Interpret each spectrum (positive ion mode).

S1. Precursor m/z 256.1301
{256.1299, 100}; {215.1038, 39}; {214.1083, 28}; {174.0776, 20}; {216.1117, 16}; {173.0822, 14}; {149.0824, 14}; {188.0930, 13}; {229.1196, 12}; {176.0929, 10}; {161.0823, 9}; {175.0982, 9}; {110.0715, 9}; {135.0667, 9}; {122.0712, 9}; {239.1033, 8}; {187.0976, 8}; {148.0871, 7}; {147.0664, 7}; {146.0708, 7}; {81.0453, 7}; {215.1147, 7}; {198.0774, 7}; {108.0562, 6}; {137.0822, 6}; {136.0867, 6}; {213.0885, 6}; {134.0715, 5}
Mass differences fit NH3 to 239.1033, HCN to 229.1196, C6H10O4 to 110.0715. Low-mass fragments fit 174.0776 C8H8N5+, 161.0823 C8H9N4+, 149.0824 C7H9N4+, 148.0871 C8H10N3+, 137.0822 C6H9N4+, 136.0867 C7H10N3+, 135.0667 C6H7N4+, 134.0715 C7H8N3+, 122.0712 C6H8N3+, 110.0715 C5H8N3+, 108.0562 C5H6N3+, 81.0453 C4H5N2+. Possible markers: 110.0715 (histidine immonium). No confident formula. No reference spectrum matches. RT = 1325 s

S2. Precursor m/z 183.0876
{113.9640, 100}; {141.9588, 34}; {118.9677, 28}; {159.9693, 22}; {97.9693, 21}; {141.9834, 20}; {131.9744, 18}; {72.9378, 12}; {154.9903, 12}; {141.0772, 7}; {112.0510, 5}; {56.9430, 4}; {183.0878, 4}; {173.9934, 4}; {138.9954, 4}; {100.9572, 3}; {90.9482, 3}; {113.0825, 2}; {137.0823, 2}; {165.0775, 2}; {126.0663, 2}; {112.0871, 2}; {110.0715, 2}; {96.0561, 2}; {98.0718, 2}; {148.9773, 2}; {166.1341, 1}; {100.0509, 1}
Ion formula C7H11N4O2+; adduct and structure open. May be an in-source fragment. Some main peaks are unassigned, so the spectrum may be mixed. RT = 1357 s

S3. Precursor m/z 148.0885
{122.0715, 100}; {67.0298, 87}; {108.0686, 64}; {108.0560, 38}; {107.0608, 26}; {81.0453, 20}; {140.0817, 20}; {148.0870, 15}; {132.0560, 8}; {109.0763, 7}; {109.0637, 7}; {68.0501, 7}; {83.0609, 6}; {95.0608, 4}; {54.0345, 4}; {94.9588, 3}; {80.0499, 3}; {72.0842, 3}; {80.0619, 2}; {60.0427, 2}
C8H10N3+; most likely C8H9N3 as [M+H]+. No structure assigned. RT = 1263 s.
Peak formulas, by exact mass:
  m/z 67.0298 C3H3N2+ (C5H7N lost)
  m/z 68.0501 C4H6N+ (C4H4N2 lost)
  m/z 81.0453 C4H5N2+ (C4H5N lost)
  m/z 83.0609 C4H7N2+ (C4H3N lost)
  m/z 95.0608 C5H7N2+ (C3H3N lost)
  m/z 107.0608 C6H7N2+ (C2H3N lost)
  m/z 108.0560 C5H6N3+ (C3H4 lost)
  m/z 108.0686 C6H8N2+•
  m/z 109.0763 C6H9N2+ (C2HN lost)
  m/z 122.0715 C6H8N3+ (C2H2 lost)
  m/z 132.0560 C7H6N3+ (CH4 lost)
  m/z 148.0870 C8H10N3+ (precursor)

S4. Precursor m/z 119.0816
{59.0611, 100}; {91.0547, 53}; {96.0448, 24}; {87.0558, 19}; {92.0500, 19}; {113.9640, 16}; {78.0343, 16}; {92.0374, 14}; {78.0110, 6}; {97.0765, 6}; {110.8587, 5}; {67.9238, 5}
Tentative composition C4H11N2O2+. RT = 1317 s

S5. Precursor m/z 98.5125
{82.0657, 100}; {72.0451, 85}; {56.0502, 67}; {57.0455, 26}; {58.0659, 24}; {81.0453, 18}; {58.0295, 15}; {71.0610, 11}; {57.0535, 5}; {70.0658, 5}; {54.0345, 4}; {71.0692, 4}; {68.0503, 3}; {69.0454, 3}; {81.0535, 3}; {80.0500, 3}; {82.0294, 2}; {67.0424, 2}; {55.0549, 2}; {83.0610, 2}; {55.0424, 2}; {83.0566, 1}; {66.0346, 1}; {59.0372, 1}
No confident formula. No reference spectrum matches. RT = 1316 s

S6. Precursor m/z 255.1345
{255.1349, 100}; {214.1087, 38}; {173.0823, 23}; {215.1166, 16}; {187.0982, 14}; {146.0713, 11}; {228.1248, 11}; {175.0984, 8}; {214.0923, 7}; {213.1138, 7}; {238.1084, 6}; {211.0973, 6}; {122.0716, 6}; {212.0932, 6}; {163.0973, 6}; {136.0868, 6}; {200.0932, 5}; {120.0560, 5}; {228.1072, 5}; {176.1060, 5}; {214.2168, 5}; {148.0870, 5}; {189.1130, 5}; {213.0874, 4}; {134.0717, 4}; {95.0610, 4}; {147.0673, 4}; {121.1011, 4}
Tentative composition C13H15N6+. This ion alone may not settle the call. RT = 1288 s.
Peak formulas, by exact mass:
  m/z 95.0610 C5H7N2+
  m/z 120.0560 C6H6N3+
  m/z 121.1011 C9H13+
  m/z 122.0716 C6H8N3+
  m/z 134.0717 C7H8N3+
  m/z 136.0868 C7H10N3+
  m/z 146.0713 C8H8N3+
  m/z 147.0673 C7H7N4+
  m/z 148.0870 C8H10N3+
  m/z 163.0973 C8H11N4+ (C5H4N2 lost)
  m/z 173.0823 C9H9N4+ (C4H6N2 lost)
  m/z 175.0984 C9H11N4+ (C4H4N2 lost)
  m/z 176.1060 C9H12N4+•
  m/z 187.0982 C10H11N4+ (C3H4N2 lost)
  m/z 189.1130 C10H13N4+ (C3H2N2 lost)
  m/z 200.0932 C10H10N5+ (C3H5N lost)
  m/z 212.0932 C11H10N5+ (C2H5N lost)
  m/z 213.1138 C12H13N4+ (CH2N2 lost)
  m/z 214.1087 C11H12N5+ (C2H3N lost)
  m/z 215.1166 C11H13N5+•
  m/z 228.1248 C12H14N5+ (HCN lost)
  m/z 238.1084 C13H12N5+ (NH3 lost)
  m/z 255.1349 C13H15N6+ (precursor)

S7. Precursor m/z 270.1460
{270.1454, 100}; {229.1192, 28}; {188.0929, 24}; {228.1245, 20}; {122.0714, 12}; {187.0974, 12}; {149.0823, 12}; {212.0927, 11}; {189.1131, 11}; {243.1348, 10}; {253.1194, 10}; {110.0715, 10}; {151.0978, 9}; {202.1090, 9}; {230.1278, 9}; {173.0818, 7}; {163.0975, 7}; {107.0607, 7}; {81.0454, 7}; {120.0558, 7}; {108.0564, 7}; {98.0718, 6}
Tentative composition C13H16N7+. RT = 1262 s.
Peak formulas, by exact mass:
  m/z 81.0454 C4H5N2+
  m/z 98.0718 C4H8N3+
  m/z 107.0607 C6H7N2+
  m/z 108.0564 C5H6N3+
  m/z 110.0715 C5H8N3+
  m/z 120.0558 C6H6N3+
  m/z 122.0714 C6H8N3+
  m/z 149.0823 C7H9N4+
  m/z 151.0978 C7H11N4+
  m/z 163.0975 C8H11N4+
  m/z 173.0818 C9H9N4+ (C4H7N3 lost)
  m/z 187.0974 C10H11N4+ (C3H5N3 lost)
  m/z 188.0929 C9H10N5+ (C4H6N2 lost)
  m/z 189.1131 C10H13N4+ (C3H3N3 lost)
  m/z 202.1090 C10H12N5+ (C3H4N2 lost)
  m/z 212.0927 C11H10N5+ (C2H6N2 lost)
  m/z 228.1245 C12H14N5+ (CH2N2 lost)
  m/z 229.1192 C11H13N6+ (C2H3N lost)
  m/z 230.1278 C11H14N6+•
  m/z 253.1194 C13H13N6+ (NH3 lost)
  m/z 270.1454 C13H16N7+ (precursor)

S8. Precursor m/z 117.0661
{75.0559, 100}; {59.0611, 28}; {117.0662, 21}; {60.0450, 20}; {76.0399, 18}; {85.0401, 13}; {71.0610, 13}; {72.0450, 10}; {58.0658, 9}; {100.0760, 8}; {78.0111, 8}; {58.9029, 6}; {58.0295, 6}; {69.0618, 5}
C4H9N2O2+; most likely C4H8N2O2 as [M+H]+. No structure assigned. RT = 1364 s.
Chance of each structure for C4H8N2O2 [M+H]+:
  CC(=O)NNC(C)=O, p=0.13
  N-Acetylglycinamide, CC(=O)NCC(N)=O, p=0.04
  not listed, p=0.83
Peak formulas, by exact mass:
  m/z 58.0295 C2H4NO+ (C2H5NO lost)
  m/z 58.0658 C3H8N+ (CHNO2 lost)
  m/z 59.0611 C2H7N2+ (C2H2O2 lost)
  m/z 60.0450 C2H6NO+ (C2H3NO lost)
  m/z 71.0610 C3H7N2+ (CH2O2 lost)
  m/z 72.0450 C3H6NO+ (CH3NO lost)
  m/z 75.0559 C2H7N2O+ (C2H2O lost)
  m/z 76.0399 C2H6NO2+ (C2H3N lost)
  m/z 85.0401 C3H5N2O+ (CH4O lost)
  m/z 117.0662 C4H9N2O2+ (precursor)

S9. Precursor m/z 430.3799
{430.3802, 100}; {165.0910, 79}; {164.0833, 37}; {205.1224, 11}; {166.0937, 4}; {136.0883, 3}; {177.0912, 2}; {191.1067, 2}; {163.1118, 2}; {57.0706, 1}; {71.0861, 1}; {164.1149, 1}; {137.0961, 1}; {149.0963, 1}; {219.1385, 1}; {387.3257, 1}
No confident formula. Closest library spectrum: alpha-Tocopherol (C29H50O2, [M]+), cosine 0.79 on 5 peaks; too weak to name it. RT = 1272 s

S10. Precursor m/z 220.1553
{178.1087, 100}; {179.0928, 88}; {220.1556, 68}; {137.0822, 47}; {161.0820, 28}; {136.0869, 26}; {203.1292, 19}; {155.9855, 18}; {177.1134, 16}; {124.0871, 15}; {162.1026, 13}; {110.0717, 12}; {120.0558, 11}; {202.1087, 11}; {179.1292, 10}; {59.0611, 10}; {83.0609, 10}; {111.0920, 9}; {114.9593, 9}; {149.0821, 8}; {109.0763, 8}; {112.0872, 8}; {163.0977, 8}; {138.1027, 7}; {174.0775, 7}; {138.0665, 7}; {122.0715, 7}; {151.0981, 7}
Tentative composition C11H18N5+. RT = 1329 s.
Peak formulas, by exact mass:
  m/z 59.0611 C2H7N2+
  m/z 83.0609 C4H7N2+
  m/z 109.0763 C6H9N2+
  m/z 110.0717 C5H8N3+
  m/z 111.0920 C6H11N2+
  m/z 112.0872 C5H10N3+
  m/z 120.0558 C6H6N3+
  m/z 122.0715 C6H8N3+ (C5H10N2 lost)
  m/z 124.0871 C6H10N3+ (C5H8N2 lost)
  m/z 136.0869 C7H10N3+ (C4H8N2 lost)
  m/z 137.0822 C6H9N4+ (C5H9N lost)
  m/z 138.1027 C7H12N3+ (C4H6N2 lost)
  m/z 149.0821 C7H9N4+ (C4H9N lost)
  m/z 151.0981 C7H11N4+ (C4H7N lost)
  m/z 161.0820 C8H9N4+ (C3H9N lost)
  m/z 162.1026 C9H12N3+ (C2H6N2 lost)
  m/z 163.0977 C8H11N4+ (C3H7N lost)
  m/z 178.1087 C8H12N5+ (C3H6 lost)
  m/z 179.1292 C9H15N4+ (C2H3N lost)
  m/z 203.1292 C11H15N4+ (NH3 lost)
  m/z 220.1556 C11H18N5+ (precursor)

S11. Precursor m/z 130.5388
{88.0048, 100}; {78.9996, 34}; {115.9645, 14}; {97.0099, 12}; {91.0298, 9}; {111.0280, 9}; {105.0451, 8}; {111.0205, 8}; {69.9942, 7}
No confident formula. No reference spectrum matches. RT = 1358 s

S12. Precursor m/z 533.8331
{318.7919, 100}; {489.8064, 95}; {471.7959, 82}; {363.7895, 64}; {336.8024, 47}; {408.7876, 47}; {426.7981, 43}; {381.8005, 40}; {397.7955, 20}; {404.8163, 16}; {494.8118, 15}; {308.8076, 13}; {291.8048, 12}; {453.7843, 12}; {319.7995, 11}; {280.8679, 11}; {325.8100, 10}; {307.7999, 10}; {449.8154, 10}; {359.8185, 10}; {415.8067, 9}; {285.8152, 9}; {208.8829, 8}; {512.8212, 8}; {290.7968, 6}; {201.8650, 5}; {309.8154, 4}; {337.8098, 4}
Reads as inorganic or metal-containing ion. RT = 1374 s

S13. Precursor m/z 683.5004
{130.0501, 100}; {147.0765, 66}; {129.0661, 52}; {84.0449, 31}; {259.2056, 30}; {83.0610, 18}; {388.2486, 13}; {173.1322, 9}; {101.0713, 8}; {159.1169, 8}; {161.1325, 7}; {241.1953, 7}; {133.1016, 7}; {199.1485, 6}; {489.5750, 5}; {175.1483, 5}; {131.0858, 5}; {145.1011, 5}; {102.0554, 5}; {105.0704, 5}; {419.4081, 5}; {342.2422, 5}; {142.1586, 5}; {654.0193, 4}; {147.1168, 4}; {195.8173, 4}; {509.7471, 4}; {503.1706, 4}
Tentative composition C41H67N2O6+. RT = 1274 s.
Chance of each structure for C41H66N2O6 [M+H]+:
  CCC=CCC=CCC=CCCCCCCCC(=O)OC(C)C=CCC=CCC=CCCCCCCCC(=O)NC(CCC(N)=O)C(=O)O, p=0.42
  CCC=CCC=CCC=CCCCCCCCC(=O)OC(C=CCC=CCC=CCC)CCCCCCC(=O)NC(CCC(N)=O)C(=O)O (in silico), p=0.03
  not listed, p=0.55
Peak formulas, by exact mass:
  m/z 83.0610 C4H7N2+
  m/z 84.0449 C4H6NO+
  m/z 101.0713 C4H9N2O+
  m/z 102.0554 C4H8NO2+
  m/z 105.0704 C8H9+
  m/z 129.0661 C5H9N2O2+
  m/z 130.0501 C5H8NO3+
  m/z 131.0858 C10H11+
  m/z 133.1016 C10H13+
  m/z 142.1586 C9H20N+
  m/z 145.1011 C11H13+
  m/z 147.0765 C5H11N2O3+
  m/z 147.1168 C11H15+
  m/z 159.1169 C12H15+
  m/z 161.1325 C12H17+
  m/z 173.1322 C13H17+
  m/z 175.1483 C13H19+
  m/z 199.1485 C15H19+
  m/z 241.1953 C18H25+
  m/z 259.2056 C18H27O+
  m/z 388.2486 C23H34NO4+

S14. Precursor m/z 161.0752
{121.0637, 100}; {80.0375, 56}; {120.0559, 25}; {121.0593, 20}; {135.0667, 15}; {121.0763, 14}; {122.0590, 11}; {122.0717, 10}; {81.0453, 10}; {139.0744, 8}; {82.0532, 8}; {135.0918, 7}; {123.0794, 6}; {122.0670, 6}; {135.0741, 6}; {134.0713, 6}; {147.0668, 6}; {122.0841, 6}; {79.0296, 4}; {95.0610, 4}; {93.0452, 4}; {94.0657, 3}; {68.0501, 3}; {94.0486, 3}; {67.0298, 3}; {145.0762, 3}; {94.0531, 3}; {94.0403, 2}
No confident formula. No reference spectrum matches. RT = 1361 s

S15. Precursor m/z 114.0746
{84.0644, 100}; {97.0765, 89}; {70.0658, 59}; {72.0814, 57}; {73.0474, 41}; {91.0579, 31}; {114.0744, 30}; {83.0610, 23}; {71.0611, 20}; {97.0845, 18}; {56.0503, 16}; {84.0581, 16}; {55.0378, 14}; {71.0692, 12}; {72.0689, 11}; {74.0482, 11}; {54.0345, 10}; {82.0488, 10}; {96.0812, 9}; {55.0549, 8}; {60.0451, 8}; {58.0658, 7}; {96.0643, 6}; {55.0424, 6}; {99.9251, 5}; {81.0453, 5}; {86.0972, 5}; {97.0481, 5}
Tentative composition C5H9N2O+. The selected precursor is its M+1 isotope peak. RT = 1347 s

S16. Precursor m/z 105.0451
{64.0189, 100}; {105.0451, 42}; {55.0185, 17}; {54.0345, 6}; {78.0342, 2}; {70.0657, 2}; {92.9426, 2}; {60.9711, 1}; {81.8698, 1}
Tentative composition C6H5N2+. May be an in-source fragment. RT = 1253 s.
Peak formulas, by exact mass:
  m/z 64.0189 C4H2N+ (C2H3N lost)
  m/z 105.0451 C6H5N2+ (precursor)

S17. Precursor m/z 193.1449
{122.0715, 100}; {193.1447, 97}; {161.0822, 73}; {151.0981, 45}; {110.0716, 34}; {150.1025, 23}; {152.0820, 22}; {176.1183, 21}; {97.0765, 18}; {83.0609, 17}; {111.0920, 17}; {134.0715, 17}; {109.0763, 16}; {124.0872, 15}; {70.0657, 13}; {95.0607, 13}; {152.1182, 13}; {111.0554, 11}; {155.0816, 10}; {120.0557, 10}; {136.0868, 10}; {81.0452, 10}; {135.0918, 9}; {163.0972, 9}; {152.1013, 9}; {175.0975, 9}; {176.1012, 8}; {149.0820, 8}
Tentative composition C10H17N4+. This spectrum alone may not be enough to confirm it. RT = 1363 s.
Peak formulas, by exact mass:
  m/z 70.0657 C4H8N+
  m/z 81.0452 C4H5N2+
  m/z 83.0609 C4H7N2+
  m/z 95.0607 C5H7N2+ (C5H10N2 lost)
  m/z 97.0765 C5H9N2+ (C5H8N2 lost)
  m/z 109.0763 C6H9N2+ (C4H8N2 lost)
  m/z 110.0716 C5H8N3+ (C5H9N lost)
  m/z 111.0920 C6H11N2+ (C4H6N2 lost)
  m/z 120.0557 C6H6N3+ (C4H11N lost)
  m/z 122.0715 C6H8N3+ (C4H9N lost)
  m/z 124.0872 C6H10N3+ (C4H7N lost)
  m/z 134.0715 C7H8N3+ (C3H9N lost)
  m/z 135.0918 C8H11N2+ (C2H6N2 lost)
  m/z 136.0868 C7H10N3+ (C3H7N lost)
  m/z 149.0820 C7H9N4+ (C3H8 lost)
  m/z 150.1025 C8H12N3+ (C2H5N lost)
  m/z 151.0981 C7H11N4+ (C3H6 lost)
  m/z 152.1182 C8H14N3+ (C2H3N lost)
  m/z 176.1183 C10H14N3+ (NH3 lost)
  m/z 193.1447 C10H17N4+ (precursor)

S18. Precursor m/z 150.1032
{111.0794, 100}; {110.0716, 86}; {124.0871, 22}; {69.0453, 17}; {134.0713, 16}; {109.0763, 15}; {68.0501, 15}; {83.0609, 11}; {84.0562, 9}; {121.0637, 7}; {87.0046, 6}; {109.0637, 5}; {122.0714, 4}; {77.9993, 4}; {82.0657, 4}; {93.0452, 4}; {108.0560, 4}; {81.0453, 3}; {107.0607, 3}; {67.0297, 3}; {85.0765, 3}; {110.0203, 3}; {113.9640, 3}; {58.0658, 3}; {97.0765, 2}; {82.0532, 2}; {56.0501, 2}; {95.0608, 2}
C8H12N3+; most likely C8H11N3 as [M+H]+. No structure assigned. RT = 1248 s.
Peak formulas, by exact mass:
  m/z 68.0501 C4H6N+ (C4H6N2 lost)
  m/z 69.0453 C3H5N2+ (C5H7N lost)
  m/z 82.0657 C5H8N+ (C3H4N2 lost)
  m/z 83.0609 C4H7N2+ (C4H5N lost)
  m/z 84.0562 C3H6N3+ (C5H6 lost)
  m/z 109.0763 C6H9N2+ (C2H3N lost)
  m/z 110.0716 C5H8N3+ (C3H4 lost)
  m/z 122.0714 C6H8N3+ (C2H4 lost)
  m/z 124.0871 C6H10N3+ (C2H2 lost)
  m/z 134.0713 C7H8N3+ (CH4 lost)

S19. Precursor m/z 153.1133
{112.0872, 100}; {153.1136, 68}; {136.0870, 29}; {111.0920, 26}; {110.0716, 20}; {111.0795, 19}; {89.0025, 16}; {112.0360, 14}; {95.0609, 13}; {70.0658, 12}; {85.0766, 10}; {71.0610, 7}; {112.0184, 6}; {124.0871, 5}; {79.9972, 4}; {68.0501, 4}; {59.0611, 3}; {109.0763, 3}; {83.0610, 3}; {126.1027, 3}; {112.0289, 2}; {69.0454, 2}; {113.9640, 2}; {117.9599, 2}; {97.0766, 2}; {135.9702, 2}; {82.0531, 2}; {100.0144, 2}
Ion formula C7H13N4+; adduct and structure open. A better scan would help confirm this. RT = 1328 s.
Peak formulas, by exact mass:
  m/z 70.0658 C4H8N+ (C3H5N3 lost)
  m/z 71.0610 C3H7N2+ (C4H6N2 lost)
  m/z 85.0766 C4H9N2+ (C3H4N2 lost)
  m/z 95.0609 C5H7N2+ (C2H6N2 lost)
  m/z 110.0716 C5H8N3+ (C2H5N lost)
  m/z 111.0920 C6H11N2+ (CH2N2 lost)
  m/z 112.0872 C5H10N3+ (C2H3N lost)
  m/z 124.0871 C6H10N3+ (CH3N lost)
  m/z 136.0870 C7H10N3+ (NH3 lost)
  m/z 153.1136 C7H13N4+ (precursor)

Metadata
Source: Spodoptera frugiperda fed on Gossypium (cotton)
MS platform: Q Exactive
Preparation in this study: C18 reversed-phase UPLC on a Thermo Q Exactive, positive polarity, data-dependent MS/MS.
Run details: method: C18 reversed phase UPLC, positive mode, Q Exactive; material: larval midgut content
Title: Massive Cotton pos gutcontent faeces
